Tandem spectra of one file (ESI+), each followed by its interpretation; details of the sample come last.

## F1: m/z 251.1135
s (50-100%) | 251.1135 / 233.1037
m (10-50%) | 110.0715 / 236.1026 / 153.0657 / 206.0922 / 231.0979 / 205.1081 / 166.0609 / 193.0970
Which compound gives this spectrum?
Precursor loses H2O to 233.1037, CH3NO to 206.0922, CH2O2 to 205.1081. Ranked ion formulas (unconfirmed): C11H15N4O3+ (score 0.74, explains 77%). If right, neutral C11H14N4O3, [M+H]+. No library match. Retention 259 s. Energy setting: 30.

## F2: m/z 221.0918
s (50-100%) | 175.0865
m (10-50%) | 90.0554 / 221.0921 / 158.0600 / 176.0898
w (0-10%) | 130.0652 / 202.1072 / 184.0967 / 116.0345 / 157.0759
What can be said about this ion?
Precursor loses CH2O2 to 175.0865. [M+H]+ of C11H12N2O3; best candidate, uncertain: Oxindolylalanine, NC(CC1C(=O)Nc2ccccc21)C(=O)O. Retention 260 s. Energy setting: 30.
Candidates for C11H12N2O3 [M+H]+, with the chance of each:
Oxindolylalanine, NC(CC1C(=O)Nc2ccccc21)C(=O)O 0.56
2-(3-amino-2-oxo-3,4-dihydro-1H-quinolin-4-yl)acetic acid, NC1C(=O)Nc2ccccc2C1CC(=O)O 0.04
2-amino-3-(3-hydroxyindol-3-yl)propanoic acid, NC(CC1(O)C=Nc2ccccc21)C(=O)O 0.04
O=C(O)C1CC2(O)c3ccccc3NC2N1 0.04
other 0.32

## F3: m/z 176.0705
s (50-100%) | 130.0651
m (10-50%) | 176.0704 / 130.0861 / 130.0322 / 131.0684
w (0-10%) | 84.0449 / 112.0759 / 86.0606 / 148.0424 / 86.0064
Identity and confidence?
Precursor loses CH2O2 to 130.0651. Ion C10H10NO2+, likely [M+H]+ of C10H9NO2; structure open. The spectrum may be mixed. Retention 260 s. Energy setting: 30.

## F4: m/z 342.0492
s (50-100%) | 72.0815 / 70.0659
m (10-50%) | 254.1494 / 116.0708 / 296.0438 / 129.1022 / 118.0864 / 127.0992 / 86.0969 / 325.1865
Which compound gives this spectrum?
Precursor loses CH2O2 to 296.0438. Fragments with one fitting formula: 118.0864 C5H12NO2+, 116.0708 C5H10NO2+, 86.0969 C5H12N+, 72.0815 C4H10N+, 70.0659 C4H8N+. Commonly read as 86.0969 (leucine or isoleucine immonium), 70.0659 (proline immonium), though other structures fit. Ranked ion formulas (unconfirmed): C10H16NO10S+ (score 0.21, explains 68%). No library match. Retention 260 s. Energy setting: 30.

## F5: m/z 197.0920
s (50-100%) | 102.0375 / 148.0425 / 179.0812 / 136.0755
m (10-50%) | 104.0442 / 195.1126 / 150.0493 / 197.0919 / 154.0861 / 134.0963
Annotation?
Precursor loses H2O to 179.0812. Best ion formula, uncertain: C9H13N2O3+. The spectrum may be mixed. Retention 261 s. Energy setting: 30.

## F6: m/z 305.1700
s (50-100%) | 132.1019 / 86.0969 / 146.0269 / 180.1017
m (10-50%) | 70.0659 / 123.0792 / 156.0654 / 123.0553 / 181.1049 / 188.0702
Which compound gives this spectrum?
Fragments with one fitting formula: 86.0969 C5H12N+, 70.0659 C4H8N+. Commonly read as 86.0969 (leucine or isoleucine immonium), 70.0659 (proline immonium), though other structures fit. No confident formula. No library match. Retention 262 s. Energy setting: 30.

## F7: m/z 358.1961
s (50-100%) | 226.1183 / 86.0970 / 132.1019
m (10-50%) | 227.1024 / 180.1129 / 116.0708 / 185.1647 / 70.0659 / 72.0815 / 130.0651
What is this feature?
Ion C16H28N3O6+, likely [M+H]+ of C16H27N3O6; structure open. Retention 262 s. Energy setting: 30.

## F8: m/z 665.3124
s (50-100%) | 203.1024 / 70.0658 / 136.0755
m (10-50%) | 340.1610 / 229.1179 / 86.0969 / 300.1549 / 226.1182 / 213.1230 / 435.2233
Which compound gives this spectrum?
Fragments with one fitting formula: 86.0969 C5H12N+, 70.0658 C4H8N+. Commonly read as 86.0969 (leucine or isoleucine immonium), 70.0658 (proline immonium), though other structures fit. No confident formula. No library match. Retention 262 s. Energy setting: 30.

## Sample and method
Sample origin: Mus musculus gut microbiota
Mass spectrometer: Thermo Q Exactive Orbitrap
Method: HILIC positive mode
Time: 24 h
Dose: 4 g/L
Material: culture medium of fecal microbiota
Treatment: 13C-cellulose
Sample: chromatography: HILIC; SeQuant ZIC-HILIC (150 x 2.1mm, 5um)
Study: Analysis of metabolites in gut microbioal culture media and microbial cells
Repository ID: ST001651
